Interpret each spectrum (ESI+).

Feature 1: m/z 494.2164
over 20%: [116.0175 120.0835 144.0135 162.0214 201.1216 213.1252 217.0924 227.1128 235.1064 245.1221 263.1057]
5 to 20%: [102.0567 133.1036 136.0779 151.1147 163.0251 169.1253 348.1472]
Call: Ion formula probably C20H36N3O9S+. This scan alone may not settle the call. It comes off at 2.9 min.
Peak formulas, by exact mass: 116.0175 C4H6NOS+; 120.0835 C5H14NS+; 144.0135 CH6NO7+; 213.1252 C10H17N2O3+; 217.0924 C13H15NS+•; 227.1128 C8H19O7+; 245.1221 C12H21O3S+; 263.1057 C10H19N2O4S+

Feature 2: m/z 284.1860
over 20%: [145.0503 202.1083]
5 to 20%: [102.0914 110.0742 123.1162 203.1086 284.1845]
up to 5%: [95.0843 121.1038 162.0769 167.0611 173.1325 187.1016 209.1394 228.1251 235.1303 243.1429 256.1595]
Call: Ion formula probably C15H26NO4+. This scan alone may not settle the call. It comes off at 3.0 min.
Peak formulas, by exact mass: 102.0914 C5H12NO+; 123.1162 C9H15+; 145.0503 C6H9O4+; 202.1083 C9H16NO4+ loss of C6H10; 228.1251 C11H18NO4+ loss of C4H8; 284.1845 precursor

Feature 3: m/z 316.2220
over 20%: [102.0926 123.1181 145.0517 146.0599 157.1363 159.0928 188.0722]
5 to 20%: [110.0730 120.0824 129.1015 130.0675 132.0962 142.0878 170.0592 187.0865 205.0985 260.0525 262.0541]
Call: By mass alone: 102.0926 C5H12NO+. Formula: undetermined. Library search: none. It comes off at 2.9 min.

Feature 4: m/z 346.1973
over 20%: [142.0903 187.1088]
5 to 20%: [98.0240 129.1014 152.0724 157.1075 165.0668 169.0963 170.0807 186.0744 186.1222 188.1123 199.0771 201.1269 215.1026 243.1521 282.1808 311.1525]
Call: Ion formula probably C15H28N3O6+. This scan alone may not settle the call. It comes off at 2.4 min.
Peak formulas, by exact mass: 98.0240 C4H4NO2+; 165.0668 C8H9N2O2+; 170.0807 C8H12NO3+; 187.1088 C8H15N2O3+; 199.0771 C13H11O2+; 215.1026 C9H15N2O4+; 282.1808 C14H24N3O3+ loss of CH2O2 + H2O
Ranked candidates for C15H27N3O6 [M+H]+: Val-Asp-Ile, CCC(C)C(NC(=O)C(CC(=O)O)NC(=O)C(N)C(C)C)C(=O)O: 0.13; Leu-Asp-Val, CC(C)CC(N)C(=O)NC(CC(=O)O)C(=O)NC(C(=O)O)C(C)C: 0.12; Ile-Asp-Val, CCC(C)C(N)C(=O)NC(CC(=O)O)C(=O)NC(C(=O)O)C(C)C: 0.04; Asp-Val-Leu, CC(C)CC(NC(=O)C(NC(=O)C(N)CC(=O)O)C(C)C)C(=O)O: 0.04; Asp-Val-Ile, CCC(C)C(NC(=O)C(NC(=O)C(N)CC(=O)O)C(C)C)C(=O)O: 0.03; something else: 0.64

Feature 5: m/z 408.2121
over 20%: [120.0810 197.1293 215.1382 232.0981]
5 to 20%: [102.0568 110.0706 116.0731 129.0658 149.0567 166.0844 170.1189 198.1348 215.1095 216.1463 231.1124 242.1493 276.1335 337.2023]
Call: Ion formula C20H30N3O6+; adduct and structure open. It comes off at 3.0 min.
Peak formulas, by exact mass: 110.0706 C5H8N3+; 120.0810 C8H10N+; 129.0658 C5H9N2O2+; 149.0567 C4H9N2O4+; 170.1189 C9H16NO2+; 197.1293 C10H17N2O2+; 231.1124 C13H15N2O2+; 232.0981 C13H14NO3+; 242.1493 C11H20N3O3+; 276.1335 C14H18N3O3+; 337.2023 C19H29O5+ loss of CHN3O

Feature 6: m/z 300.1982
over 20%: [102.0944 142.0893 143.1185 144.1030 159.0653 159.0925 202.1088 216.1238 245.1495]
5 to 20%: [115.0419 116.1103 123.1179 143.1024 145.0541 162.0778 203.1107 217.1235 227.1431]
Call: By mass alone: 144.1030 C7H14NO2+, 123.1179 C9H15+. Formula: undetermined. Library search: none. It comes off at 2.8 min.

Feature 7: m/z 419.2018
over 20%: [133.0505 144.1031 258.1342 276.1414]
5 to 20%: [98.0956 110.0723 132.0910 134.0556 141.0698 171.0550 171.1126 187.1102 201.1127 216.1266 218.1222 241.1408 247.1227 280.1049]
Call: By mass alone: 144.1031 C7H14NO2+, 141.0698 C11H9+. Formula: undetermined. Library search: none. It comes off at 2.4 min.

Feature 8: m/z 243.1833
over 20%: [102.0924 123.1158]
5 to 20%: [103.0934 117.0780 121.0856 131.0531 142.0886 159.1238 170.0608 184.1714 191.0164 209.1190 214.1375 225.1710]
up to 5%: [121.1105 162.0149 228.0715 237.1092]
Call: By mass alone: 159.1238 C6H15N4O+, 102.0924 C5H12NO+. Formula: undetermined. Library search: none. It comes off at 1.9 min.

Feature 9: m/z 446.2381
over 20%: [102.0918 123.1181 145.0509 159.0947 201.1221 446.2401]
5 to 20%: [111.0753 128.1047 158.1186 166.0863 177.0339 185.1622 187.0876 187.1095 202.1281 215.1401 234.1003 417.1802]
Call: By mass alone: 158.1186 C8H16NO2+, 123.1181 C9H15+. Formula: undetermined. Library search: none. It comes off at 2.8 min.

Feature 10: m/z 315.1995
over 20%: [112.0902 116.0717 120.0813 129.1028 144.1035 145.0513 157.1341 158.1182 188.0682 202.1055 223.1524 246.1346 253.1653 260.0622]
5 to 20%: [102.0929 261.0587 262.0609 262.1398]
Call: By mass alone: 116.0717 C5H10NO2+. Formula: undetermined. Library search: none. It comes off at 2.8 min.

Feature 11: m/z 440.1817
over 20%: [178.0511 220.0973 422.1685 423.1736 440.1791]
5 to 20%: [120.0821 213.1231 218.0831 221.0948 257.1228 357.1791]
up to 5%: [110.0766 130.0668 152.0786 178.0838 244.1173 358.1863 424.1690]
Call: Ion formula C23H26N3O6+; adduct and structure open. It comes off at 2.7 min.

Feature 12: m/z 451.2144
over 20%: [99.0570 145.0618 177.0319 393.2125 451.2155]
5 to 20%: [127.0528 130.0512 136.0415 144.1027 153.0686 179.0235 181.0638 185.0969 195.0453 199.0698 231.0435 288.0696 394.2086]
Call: By mass alone: 130.0512 C5H8NO3+. Formula: undetermined. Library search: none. It comes off at 2.9 min.

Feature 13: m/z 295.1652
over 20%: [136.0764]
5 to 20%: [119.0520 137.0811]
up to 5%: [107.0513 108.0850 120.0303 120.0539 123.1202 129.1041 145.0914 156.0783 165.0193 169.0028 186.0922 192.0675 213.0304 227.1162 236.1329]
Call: Likely H-Tyr-Leu-OH, CC(C)CC(NC(=O)C(N)Cc1ccc(O)cc1)C(=O)O or a close isomer (C15H22N2O4, [M+H]+). It comes off at 1.5 min.
Peak formulas, by exact mass: 136.0764 C8H10NO+
Ranked candidates for C15H22N2O4 [M+H]+: H-Tyr-Leu-OH, CC(C)CC(NC(=O)C(N)Cc1ccc(O)cc1)C(=O)O: 0.19; H-Tyr-Ile-OH, CCC(C)C(NC(=O)C(N)Cc1ccc(O)cc1)C(=O)O: 0.09; something else: 0.72

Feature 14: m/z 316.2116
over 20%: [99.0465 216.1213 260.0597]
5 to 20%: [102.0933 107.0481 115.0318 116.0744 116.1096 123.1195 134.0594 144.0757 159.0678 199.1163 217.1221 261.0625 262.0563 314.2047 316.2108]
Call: Ion formula probably C16H30NO5+. This scan alone may not settle the call. It comes off at 1.5 min.

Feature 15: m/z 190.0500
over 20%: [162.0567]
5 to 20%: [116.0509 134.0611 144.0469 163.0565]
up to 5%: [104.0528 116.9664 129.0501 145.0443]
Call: Ion formula C10H8NO3+; adduct and structure open. This scan alone may not settle the call. It comes off at 1.3 min.

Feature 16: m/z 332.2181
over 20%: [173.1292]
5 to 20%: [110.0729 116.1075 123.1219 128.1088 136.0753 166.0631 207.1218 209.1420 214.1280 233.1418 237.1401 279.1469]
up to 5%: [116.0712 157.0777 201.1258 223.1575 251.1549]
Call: Ion formula probably C15H30N3O5+. This scan alone may not settle the call. It comes off at 2.9 min.
Peak formulas, by exact mass: 116.0712 C5H10NO2+; 116.1075 C6H14NO+; 136.0753 C8H10NO+; 173.1292 C8H17N2O2+; 233.1418 C14H19NO2+•
Ranked candidates for C15H29N3O5 [M+H]+: Ser-Ile-Ile, CCC(C)C(NC(=O)C(NC(=O)C(N)CO)C(C)CC)C(=O)O: 0.10; Ser-Leu-Leu, CC(C)CC(NC(=O)C(CC(C)C)NC(=O)C(N)CO)C(=O)O: 0.09; Thr-Val-Leu, CC(C)CC(NC(=O)C(NC(=O)C(N)C(C)O)C(C)C)C(=O)O: 0.08; Ser-Leu-Ile, CCC(C)C(NC(=O)C(CC(C)C)NC(=O)C(N)CO)C(=O)O: 0.05; Ser-Ile-Leu, CCC(C)C(NC(=O)C(N)CO)C(=O)NC(CC(C)C)C(=O)O: 0.04; something else: 0.64

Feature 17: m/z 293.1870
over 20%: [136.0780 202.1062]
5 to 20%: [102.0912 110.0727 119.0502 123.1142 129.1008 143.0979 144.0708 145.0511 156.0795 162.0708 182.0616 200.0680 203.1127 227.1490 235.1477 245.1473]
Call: Ion formula probably C16H25N2O3+. This scan alone may not settle the call. Some main peaks are unassigned, so the spectrum may be mixed. It comes off at 2.5 min.

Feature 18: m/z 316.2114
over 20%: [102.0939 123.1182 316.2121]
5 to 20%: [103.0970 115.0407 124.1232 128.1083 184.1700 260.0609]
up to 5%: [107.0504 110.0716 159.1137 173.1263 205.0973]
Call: Ion formula C16H30NO5+; adduct and structure open. This scan alone may not settle the call. Some main peaks are unassigned, so the spectrum may be mixed. It comes off at 2.3 min.

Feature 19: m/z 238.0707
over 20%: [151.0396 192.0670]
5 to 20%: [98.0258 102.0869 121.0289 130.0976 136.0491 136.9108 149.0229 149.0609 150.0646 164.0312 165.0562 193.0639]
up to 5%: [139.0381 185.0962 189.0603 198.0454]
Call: Ion C11H12NO5+, likely [M+H]+ of C11H11NO5; structure open. This scan alone may not settle the call. It comes off at 2.3 min.
Peak formulas, by exact mass: 121.0289 C7H5O2+; 149.0229 C8H5O3+ loss of C3H7NO2; 149.0609 C9H9O2+ loss of C2H3NO3; 151.0396 C8H7O3+ loss of C3H5NO2; 165.0562 C9H9O3+ loss of C2H3NO2; 192.0670 C10H10NO3+ loss of CH2O2

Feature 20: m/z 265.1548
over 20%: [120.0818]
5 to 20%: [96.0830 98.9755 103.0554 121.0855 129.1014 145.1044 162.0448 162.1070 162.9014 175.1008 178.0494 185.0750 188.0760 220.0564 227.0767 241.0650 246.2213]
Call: [M+H]+ of C14H20N2O3; a weak lead is Phenylalanylvaline, CC(C)C(NC(=O)C(N)Cc1ccccc1)C(=O)O or something close to it. It comes off at 1.5 min.
Peak formulas, by exact mass: 103.0554 C8H7+; 120.0818 C8H10N+; 178.0494 C9H8NO3+ loss of C5H13N
Ranked candidates for C14H20N2O3 [M+H]+: Phenylalanylvaline, CC(C)C(NC(=O)C(N)Cc1ccccc1)C(=O)O: 0.14; something else: 0.86

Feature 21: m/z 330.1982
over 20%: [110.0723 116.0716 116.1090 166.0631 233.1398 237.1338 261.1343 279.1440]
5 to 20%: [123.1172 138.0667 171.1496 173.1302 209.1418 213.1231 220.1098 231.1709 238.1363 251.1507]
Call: By mass alone: 123.1172 C9H15+, 116.0716 C5H10NO2+. Formula: undetermined. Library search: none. It comes off at 2.7 min.

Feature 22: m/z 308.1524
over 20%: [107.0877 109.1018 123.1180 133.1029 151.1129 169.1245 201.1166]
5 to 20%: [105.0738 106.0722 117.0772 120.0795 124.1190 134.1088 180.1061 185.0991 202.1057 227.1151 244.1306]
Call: Ion formula probably C13H26NO5S+. It comes off at 2.7 min.
Peak formulas, by exact mass: 105.0738 C5H13S+; 109.1018 C8H13+; 123.1180 C9H15+; 151.1129 C10H15O+; 180.1061 C7H18NO2S+; 185.0991 C10H17OS+; 201.1166 C13H15NO+•; 227.1151 C11H17NO4+•

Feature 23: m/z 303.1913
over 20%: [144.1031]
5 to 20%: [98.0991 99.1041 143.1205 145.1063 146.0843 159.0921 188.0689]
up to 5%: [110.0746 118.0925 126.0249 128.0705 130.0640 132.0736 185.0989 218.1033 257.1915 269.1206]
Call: Ion C14H27N2O5+, likely [M+H]+ of C14H26N2O5; structure open. Class: Carboxylic acids and derivatives. It comes off at 2.4 min.
Peak formulas, by exact mass: 144.1031 C7H14NO2+; 159.0921 C10H11N2+

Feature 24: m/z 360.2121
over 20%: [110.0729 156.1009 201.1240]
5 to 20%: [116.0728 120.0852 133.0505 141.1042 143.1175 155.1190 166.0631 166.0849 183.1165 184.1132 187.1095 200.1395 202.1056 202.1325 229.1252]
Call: Ion formula probably C16H30N3O6+. This scan alone may not settle the call. It comes off at 3.0 min.
Peak formulas, by exact mass: 133.0505 C5H9O4+; 143.1175 C7H15N2O+; 155.1190 C8H15N2O+; 183.1165 C14H15+; 184.1132 C13H14N+; 187.1095 C8H15N2O3+; 200.1395 C9H18N3O2+; 201.1240 C9H17N2O3+

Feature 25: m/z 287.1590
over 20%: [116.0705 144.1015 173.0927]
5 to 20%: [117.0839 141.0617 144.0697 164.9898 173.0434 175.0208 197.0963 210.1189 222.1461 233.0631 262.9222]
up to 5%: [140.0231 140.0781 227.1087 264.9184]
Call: Ion C13H23N2O5+, likely [M+H]+ of C13H22N2O5; structure open. This scan alone may not settle the call. It comes off at 1.2 min.
Peak formulas, by exact mass: 116.0705 C5H10NO2+; 144.1015 C7H14NO2+; 173.0927 C7H13N2O3+

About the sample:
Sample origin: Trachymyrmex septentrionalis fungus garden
Instrument: maXis
Study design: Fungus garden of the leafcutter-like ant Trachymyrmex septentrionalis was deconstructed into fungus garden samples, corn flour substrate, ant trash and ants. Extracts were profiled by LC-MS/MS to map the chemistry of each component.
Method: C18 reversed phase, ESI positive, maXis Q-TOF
Material: fungus garden
Extract: dichloromethane:methanol 2:1
Title: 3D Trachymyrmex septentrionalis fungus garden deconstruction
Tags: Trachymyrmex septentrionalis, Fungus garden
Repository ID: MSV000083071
